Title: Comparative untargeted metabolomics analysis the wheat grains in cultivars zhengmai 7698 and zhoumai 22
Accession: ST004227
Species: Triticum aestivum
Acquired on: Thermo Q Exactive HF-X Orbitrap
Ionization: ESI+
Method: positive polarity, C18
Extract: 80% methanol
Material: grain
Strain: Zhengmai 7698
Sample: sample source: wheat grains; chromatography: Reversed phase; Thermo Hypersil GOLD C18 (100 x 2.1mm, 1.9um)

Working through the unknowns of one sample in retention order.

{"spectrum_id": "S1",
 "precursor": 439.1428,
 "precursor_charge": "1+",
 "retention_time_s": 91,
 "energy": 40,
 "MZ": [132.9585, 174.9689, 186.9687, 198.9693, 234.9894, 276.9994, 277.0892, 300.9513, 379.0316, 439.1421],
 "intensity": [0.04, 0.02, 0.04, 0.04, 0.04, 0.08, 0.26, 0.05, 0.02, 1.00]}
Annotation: C15H28NaO13+; most likely C15H28O13 as [M+Na]+. No structure assigned.
Possible structures for C15H28O13 [M+Na]+ (probability): OCC(O)COC1OC(CO)C(OC2OC(CO)C(O)C(O)C2O)C(O)C1O (0.05); OCC1OC(OCC(O)COC2OC(CO)C(O)C(O)C2O)C(O)C(O)C1O (0.04); 2-(D-glucopyranosyloxy)-3-hydroxypropyl D-galactopyranoside, OCC(COC1OC(CO)C(O)C(O)C1O)OC1OC(CO)C(O)C(O)C1O (0.03); other (0.88)
Peak assignments: m/z 198.9693 CH4NaO10+; m/z 277.0892 C9H18NaO8+ loss of C6H10O5; m/z 439.1421 C15H28NaO13+ precursor

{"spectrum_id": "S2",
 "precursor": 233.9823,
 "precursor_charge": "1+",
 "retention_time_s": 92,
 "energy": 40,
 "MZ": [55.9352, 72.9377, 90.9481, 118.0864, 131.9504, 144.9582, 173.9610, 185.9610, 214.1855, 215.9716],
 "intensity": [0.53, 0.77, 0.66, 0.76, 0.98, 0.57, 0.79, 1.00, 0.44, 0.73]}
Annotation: Reads as inorganic or metal-containing ion.

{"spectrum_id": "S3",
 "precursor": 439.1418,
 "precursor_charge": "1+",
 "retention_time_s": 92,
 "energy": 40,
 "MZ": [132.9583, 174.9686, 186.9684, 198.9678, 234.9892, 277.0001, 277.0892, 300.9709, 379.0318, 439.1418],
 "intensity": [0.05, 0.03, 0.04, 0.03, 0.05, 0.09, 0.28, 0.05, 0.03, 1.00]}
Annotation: C15H28NaO13+; most likely C15H28O13 as [M+Na]+. No structure assigned.

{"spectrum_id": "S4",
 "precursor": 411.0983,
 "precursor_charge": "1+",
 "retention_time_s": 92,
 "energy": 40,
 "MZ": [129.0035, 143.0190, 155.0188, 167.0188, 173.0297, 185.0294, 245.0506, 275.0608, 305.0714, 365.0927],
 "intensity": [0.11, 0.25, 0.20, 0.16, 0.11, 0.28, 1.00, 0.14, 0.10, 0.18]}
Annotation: Precursor loses CH2O2 to 365.0927. Candidate ion formulas, none certain: C19H18F3N2O3S+, score 0.41. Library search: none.

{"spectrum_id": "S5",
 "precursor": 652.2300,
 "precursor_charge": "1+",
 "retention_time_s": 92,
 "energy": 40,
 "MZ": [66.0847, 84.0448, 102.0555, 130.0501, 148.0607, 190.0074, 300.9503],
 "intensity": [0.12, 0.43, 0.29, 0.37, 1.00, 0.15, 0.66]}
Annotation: Small ions: 130.0501 C5H8NO3+, 102.0555 C4H8NO2+, 84.0448 C4H6NO+. Candidate ion formulas, none certain: C31H39N3NaO9S+, score 0.34. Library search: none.

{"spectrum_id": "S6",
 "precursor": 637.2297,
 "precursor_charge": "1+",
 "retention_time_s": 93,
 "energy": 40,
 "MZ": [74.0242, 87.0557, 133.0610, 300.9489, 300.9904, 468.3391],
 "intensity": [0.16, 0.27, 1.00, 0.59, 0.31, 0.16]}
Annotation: Small ions: 87.0557 C3H7N2O+, 74.0242 C2H4NO2+. No confident formula. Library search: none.

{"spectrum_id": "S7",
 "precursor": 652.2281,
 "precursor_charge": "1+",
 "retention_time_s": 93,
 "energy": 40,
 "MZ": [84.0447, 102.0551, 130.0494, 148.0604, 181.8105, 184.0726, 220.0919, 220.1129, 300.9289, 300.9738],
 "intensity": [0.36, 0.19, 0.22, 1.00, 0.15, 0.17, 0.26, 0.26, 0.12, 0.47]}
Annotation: Small ions: 102.0551 C4H8NO2+, 84.0447 C4H6NO+. No confident formula. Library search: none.

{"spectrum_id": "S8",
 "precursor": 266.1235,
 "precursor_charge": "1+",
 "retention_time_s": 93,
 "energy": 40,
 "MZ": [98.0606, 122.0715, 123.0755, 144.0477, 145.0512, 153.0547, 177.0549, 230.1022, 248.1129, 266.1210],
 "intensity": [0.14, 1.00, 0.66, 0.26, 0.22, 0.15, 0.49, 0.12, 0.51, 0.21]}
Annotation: C10H20NO7+; most likely C10H19NO7 as [M+H]+. No structure assigned. The spectrum may be mixed.

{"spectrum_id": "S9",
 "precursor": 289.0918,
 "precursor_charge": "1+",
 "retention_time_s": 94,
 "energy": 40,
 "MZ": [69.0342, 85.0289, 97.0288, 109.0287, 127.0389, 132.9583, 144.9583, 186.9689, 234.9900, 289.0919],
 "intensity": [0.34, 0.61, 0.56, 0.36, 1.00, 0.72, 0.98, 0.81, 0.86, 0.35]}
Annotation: The ion is C12H17O8+. A better scan would help confirm this. Some main peaks are unassigned, so the spectrum may be mixed.

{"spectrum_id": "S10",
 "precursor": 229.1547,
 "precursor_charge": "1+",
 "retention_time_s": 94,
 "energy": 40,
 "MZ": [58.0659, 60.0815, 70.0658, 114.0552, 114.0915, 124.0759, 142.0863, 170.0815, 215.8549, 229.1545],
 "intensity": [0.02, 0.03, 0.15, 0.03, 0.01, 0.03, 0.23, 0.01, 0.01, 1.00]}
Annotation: Likely Tmap, CC(C(=O)N1CCCC1C(=O)[O-])[N+](C)(C)C (C11H21N2O3, [M]+). Class: Carboxylic acids and derivatives.
Possible structures for C11H20N2O3 [M]+ (probability): Tmap, CC(C(=O)N1CCCC1C(=O)[O-])[N+](C)(C)C (0.70); other (0.30)
Peak assignments: m/z 58.0659 C3H8N+ loss of C8H13NO3; m/z 60.0815 C3H10N+ protonated trimethylamine; m/z 70.0658 C4H8N+ pyrrolinium (proline/pyrrolidine immonium); m/z 114.0552 C5H8NO2+ loss of C6H13NO; m/z 114.0915 C6H12NO+ loss of C5H9NO2; m/z 124.0759 C7H10NO+ loss of C4H11NO2; m/z 142.0863 C7H12NO2+ loss of C4H9NO; m/z 170.0815 C8H12NO3+ loss of C3H9N; m/z 229.1545 C11H21N2O3+ precursor

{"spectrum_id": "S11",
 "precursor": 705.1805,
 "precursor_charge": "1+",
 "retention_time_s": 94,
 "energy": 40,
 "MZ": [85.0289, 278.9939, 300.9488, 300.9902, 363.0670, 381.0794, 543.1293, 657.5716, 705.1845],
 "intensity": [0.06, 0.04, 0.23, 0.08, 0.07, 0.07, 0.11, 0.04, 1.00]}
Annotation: Precursor loses C6H10O5 to 543.1293. Small ions: 85.0289 C4H5O2+. No confident formula. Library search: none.

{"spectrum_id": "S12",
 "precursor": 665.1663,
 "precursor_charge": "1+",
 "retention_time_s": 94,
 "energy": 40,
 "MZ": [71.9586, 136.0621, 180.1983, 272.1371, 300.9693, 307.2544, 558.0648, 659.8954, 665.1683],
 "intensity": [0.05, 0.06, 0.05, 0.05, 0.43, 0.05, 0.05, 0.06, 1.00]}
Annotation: C25H38KO18+; most likely C25H38O18 as [M+K]+. No structure assigned. Another ion of the same compound would help confirm this.
Peak assignments: m/z 300.9693 C6H5O14+; m/z 665.1683 C25H38KO18+ precursor

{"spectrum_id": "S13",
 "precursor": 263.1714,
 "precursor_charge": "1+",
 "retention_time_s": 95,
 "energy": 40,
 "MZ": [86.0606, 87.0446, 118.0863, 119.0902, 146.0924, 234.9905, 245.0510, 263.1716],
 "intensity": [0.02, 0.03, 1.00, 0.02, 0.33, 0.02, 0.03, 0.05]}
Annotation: Candidate ion formulas, none certain: C10H23N4O4+, score 0.60. The first would be C10H22N4O4 as [M+H]+. If C10H23N4O4+: fragments: 146.0924 C5H12N3O2+, 118.0863 C5H12NO2+. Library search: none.

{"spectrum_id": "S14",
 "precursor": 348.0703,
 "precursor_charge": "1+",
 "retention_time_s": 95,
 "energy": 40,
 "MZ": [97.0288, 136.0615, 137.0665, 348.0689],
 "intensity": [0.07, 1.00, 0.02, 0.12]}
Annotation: Likely adenosine 5'-monophosphate, Nc1ncnc2c1ncn2C1OC(COP(=O)(O)O)C(O)C1O (C10H14N5O7P, [M+H]+). Class: Purine nucleotides.
Possible structures for C10H14N5O7P [M+H]+ (probability): adenosine 5'-monophosphate, Nc1ncnc2c1ncn2C1OC(COP(=O)(O)O)C(O)C1O (0.79); 2'-Adenylic acid, Nc1ncnc2c1ncn2C1OC(CO)C(O)C1OP(=O)(O)O (0.05); 3'-AMP, Nc1ncnc2c1ncn2C1OC(CO)C(OP(=O)(O)O)C1O (0.04); 7-(5-O-phosphono-ribofuranosyl)-7H-purin-2-amine, N=c1nc2ncn(C3OC(COP(=O)(O)O)C(O)C3O)c2c[nH]1 (0.03); other (0.09)
Peak assignments: m/z 97.0288 C5H5O2+; m/z 348.0689 C10H15N5O7P+ precursor

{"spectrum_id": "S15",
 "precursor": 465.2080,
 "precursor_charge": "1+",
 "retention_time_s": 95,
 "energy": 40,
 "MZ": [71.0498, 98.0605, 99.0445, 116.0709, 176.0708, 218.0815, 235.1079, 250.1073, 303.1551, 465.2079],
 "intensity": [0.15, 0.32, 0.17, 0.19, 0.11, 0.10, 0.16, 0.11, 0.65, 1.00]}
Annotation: [M+H]+ of C19H32N2O11; a weak lead is COC1=C(NC(CCC(N)=O)COC2OC(CO)C(O)C(O)C2O)CC(O)(CO)CC1=O or something close to it.
Possible structures for C19H32N2O11 [M+H]+ (probability): COC1=C(NC(CCC(N)=O)COC2OC(CO)C(O)C(O)C2O)CC(O)(CO)CC1=O (0.26); COC1=C(NC(CCC(N)=O)COC2C(CO)OC(O)C(O)C2O)CC(O)(CO)CC1=O (0.13); other (0.61)
Peak assignments: m/z 71.0498 C4H7O+; m/z 98.0605 C5H8NO+; m/z 99.0445 C5H7O2+; m/z 116.0709 C5H10NO2+; m/z 176.0708 C10H10NO2+; m/z 218.0815 C12H12NO3+; m/z 235.1079 C12H15N2O3+; m/z 250.1073 C13H16NO4+; m/z 303.1551 C13H23N2O6+ loss of C6H10O5; m/z 465.2079 C19H33N2O11+ precursor

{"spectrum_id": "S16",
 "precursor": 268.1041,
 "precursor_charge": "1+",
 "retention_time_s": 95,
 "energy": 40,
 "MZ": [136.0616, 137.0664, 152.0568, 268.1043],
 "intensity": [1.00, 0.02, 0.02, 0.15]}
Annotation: [M+H]+ of C10H13N5O4; probably Adenosine, Nc1ncnc2c1ncn2C1OC(CO)C(O)C1O or a near isomer.
Possible structures for C10H13N5O4 [M+H]+ (probability): Adenosine, Nc1ncnc2c1ncn2C1OC(CO)C(O)C1O (0.45); other (0.55)
Peak assignments: m/z 136.0616 C5H6N5+ loss of C5H8O4; m/z 268.1043 C10H14N5O4+ precursor

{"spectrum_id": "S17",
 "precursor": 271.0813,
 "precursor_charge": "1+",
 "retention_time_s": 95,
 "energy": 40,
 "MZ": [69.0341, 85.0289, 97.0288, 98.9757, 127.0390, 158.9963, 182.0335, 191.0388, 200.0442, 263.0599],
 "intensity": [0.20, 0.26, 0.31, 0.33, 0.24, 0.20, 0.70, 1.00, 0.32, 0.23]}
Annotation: Best ion formula, uncertain: C12H15O7+. Another ion of the same compound would help confirm this. Some main peaks are unassigned, so the spectrum may be mixed.

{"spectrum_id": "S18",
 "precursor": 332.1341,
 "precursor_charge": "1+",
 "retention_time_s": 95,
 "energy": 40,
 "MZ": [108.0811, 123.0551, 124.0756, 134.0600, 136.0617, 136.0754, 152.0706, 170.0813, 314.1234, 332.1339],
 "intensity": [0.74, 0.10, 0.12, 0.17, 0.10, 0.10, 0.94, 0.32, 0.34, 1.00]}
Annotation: [M+H]+ of C14H21NO8; a weak lead is Pyridoxine + O-Hex, Cc1ncc(COC2OC(CO)C(O)C(O)C2O)c(CO)c1O or something close to it. Class: Pyridines and derivatives.
Possible structures for C14H21NO8 [M+H]+ (probability): Pyridoxine + O-Hex, Cc1ncc(COC2OC(CO)C(O)C(O)C2O)c(CO)c1O (0.24); Cc1ncc(COCC2OC(O)C(O)C(O)C2O)c(CO)c1O (0.06); Cc1ncc(COC2(CO)OC(CO)C(O)C2O)c(CO)c1O (0.04); other (0.66)
Peak assignments: m/z 108.0811 C7H10N+; m/z 124.0756 C7H10NO+; m/z 134.0600 C8H8NO+ loss of C6H14O7; m/z 136.0617 C4H10NO4+ loss of C10H12O4; m/z 136.0754 C8H10NO+ loss of C6H12O7; m/z 152.0706 C8H10NO2+ loss of C6H12O6; m/z 170.0813 C8H12NO3+ loss of C6H10O5; m/z 314.1234 C14H20NO7+ loss of H2O; m/z 332.1339 C14H22NO8+ precursor

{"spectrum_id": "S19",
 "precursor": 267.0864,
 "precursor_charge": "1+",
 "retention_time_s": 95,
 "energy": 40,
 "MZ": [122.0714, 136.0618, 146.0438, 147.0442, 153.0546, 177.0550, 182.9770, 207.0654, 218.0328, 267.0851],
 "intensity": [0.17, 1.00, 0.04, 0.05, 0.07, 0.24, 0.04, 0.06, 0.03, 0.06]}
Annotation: Best ion formula, uncertain: C13H15O6+. Another ion of the same compound would help confirm this. Some main peaks are unassigned, so the spectrum may be mixed.

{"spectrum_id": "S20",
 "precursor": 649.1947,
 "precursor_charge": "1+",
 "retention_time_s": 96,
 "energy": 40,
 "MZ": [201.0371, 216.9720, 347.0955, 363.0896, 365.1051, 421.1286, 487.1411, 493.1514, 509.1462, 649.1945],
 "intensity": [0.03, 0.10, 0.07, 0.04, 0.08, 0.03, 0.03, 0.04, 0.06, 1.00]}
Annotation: The ion is C25H38NaO18+.
Peak assignments: m/z 201.0371 C6H10NaO6+; m/z 347.0955 C12H20NaO10+; m/z 363.0896 C12H20NaO11+; m/z 365.1051 C12H22NaO11+; m/z 649.1945 C25H38NaO18+ precursor

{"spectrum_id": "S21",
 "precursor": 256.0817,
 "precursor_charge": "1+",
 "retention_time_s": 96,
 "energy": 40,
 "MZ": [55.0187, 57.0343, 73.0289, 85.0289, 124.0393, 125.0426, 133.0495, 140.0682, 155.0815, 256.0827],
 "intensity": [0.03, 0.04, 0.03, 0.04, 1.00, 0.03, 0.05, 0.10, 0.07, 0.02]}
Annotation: Likely ribosylnicotinic acid, O=C([O-])c1ccc[n+](C2OC(CO)C(O)C2O)c1 (C11H14NO6, [M]+). Class: Organooxygen compounds.
Possible structures for C11H13NO6 [M]+ (probability): ribosylnicotinic acid, O=C([O-])c1ccc[n+](C2OC(CO)C(O)C2O)c1 (0.82); other (0.18)
Peak assignments: m/z 124.0393 C6H6NO2+ (*[n+]1cccc(C(=O)[O-])c1); m/z 133.0495 C5H9O4+ (*C1OC(CO)C(O)C1O); m/z 256.0827 C11H14NO6+ precursor

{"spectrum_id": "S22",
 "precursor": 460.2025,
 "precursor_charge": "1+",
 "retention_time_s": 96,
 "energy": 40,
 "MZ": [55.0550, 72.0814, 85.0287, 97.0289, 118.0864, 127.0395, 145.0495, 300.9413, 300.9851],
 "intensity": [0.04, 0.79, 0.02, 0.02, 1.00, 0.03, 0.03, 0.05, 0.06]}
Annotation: Small ions: 118.0864 C5H12NO2+, 72.0814 C4H10N+. Candidate ion formulas, none certain: C17H34NO13+, score 0.89. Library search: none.

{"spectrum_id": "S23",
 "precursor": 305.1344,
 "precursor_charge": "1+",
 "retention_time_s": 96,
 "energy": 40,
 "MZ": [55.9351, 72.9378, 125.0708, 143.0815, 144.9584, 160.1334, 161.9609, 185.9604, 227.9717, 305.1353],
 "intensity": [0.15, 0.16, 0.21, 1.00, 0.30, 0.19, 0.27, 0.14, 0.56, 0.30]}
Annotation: The ion is C12H21N2O7+. A better scan would help confirm this.

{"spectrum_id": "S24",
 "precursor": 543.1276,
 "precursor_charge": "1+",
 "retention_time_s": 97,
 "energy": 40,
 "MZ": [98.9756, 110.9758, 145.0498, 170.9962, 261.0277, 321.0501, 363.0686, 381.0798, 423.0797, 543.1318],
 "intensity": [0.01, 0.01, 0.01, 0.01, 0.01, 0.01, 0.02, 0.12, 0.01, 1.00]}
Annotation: Candidate ion formulas, none certain: C22H27N2O12S+, score 0.17. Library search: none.

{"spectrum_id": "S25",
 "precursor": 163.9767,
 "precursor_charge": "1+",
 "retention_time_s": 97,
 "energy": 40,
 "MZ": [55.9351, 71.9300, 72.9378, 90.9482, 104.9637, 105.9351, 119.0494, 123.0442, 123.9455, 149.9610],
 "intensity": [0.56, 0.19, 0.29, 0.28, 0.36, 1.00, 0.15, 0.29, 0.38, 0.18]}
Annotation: Reads as inorganic or metal-containing ion.

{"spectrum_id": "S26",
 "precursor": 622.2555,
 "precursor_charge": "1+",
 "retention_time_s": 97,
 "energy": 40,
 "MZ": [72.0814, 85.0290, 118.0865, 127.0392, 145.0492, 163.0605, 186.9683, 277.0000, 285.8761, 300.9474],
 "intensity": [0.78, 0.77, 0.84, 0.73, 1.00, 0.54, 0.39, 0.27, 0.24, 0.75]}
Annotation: Small ions: 127.0392 C6H7O3+, 118.0865 C5H12NO2+, 85.0290 C4H5O2+, 72.0814 C4H10N+. No confident formula. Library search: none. The spectrum may be mixed.

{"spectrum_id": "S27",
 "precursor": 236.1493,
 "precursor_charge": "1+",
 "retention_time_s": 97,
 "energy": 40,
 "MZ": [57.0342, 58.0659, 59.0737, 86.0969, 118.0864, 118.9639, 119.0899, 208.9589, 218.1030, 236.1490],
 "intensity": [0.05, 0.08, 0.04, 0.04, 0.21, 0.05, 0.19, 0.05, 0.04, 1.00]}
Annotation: Best ion formula, uncertain: C10H22NO5+.
Peak assignments: m/z 57.0342 C3H5O+ loss of C7H17NO4; m/z 58.0659 C3H8N+ loss of C7H14O5; m/z 86.0969 C5H12N+ loss of C5H10O5; m/z 118.0864 C5H12NO2+ loss of C5H10O3; m/z 236.1490 C10H22NO5+ precursor

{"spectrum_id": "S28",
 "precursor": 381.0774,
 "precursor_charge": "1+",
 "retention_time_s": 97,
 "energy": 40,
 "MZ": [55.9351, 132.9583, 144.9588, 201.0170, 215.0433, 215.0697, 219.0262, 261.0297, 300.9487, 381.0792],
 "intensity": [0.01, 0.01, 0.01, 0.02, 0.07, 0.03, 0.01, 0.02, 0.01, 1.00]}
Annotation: Best ion formula, uncertain: C15H18NaO10+. A better scan would help confirm this.

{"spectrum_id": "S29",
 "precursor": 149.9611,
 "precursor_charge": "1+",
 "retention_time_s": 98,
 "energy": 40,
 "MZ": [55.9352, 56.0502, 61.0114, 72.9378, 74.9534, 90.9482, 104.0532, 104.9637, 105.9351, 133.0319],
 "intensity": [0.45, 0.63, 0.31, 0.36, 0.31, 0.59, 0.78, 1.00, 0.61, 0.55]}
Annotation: Reads as inorganic or metal-containing ion. The spectrum may be mixed.

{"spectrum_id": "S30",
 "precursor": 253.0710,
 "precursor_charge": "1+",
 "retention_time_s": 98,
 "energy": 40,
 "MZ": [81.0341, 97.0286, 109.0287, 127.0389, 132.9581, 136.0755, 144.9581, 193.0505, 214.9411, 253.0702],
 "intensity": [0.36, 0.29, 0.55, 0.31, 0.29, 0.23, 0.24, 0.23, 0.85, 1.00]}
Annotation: Best ion formula, uncertain: C12H13O6+.
Peak assignments: m/z 81.0341 C5H5O+ loss of C7H8O5; m/z 97.0286 C5H5O2+ loss of C7H8O4; m/z 109.0287 C6H5O2+ loss of C6H8O4; m/z 127.0389 C6H7O3+ loss of C6H6O3; m/z 193.0505 C10H9O4+ loss of C2H4O2; m/z 253.0702 C12H13O6+ precursor
